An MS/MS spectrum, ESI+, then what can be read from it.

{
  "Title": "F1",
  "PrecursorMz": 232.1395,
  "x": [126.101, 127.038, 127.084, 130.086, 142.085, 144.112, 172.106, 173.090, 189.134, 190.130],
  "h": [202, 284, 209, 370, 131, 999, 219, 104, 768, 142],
  "ann": ["C6H12N3+", "", "", "C6H12NO2+", "", "C6H14N3O+ loss of C2H4N2O2", "C7H14N3O2+ loss of CH4N2O", "", "C7H17N4O2+ loss of HNCO", ""]
}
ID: Tentative composition C8H18N5O3+. Class: Carboxylic acids and derivatives. Observed at 0.4 min.

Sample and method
Source given for the study: animalia
Instrument: maXis
Preparation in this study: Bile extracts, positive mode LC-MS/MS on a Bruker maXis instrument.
Method: positive mode LC-MS/MS, maXis
Material: bile
Study: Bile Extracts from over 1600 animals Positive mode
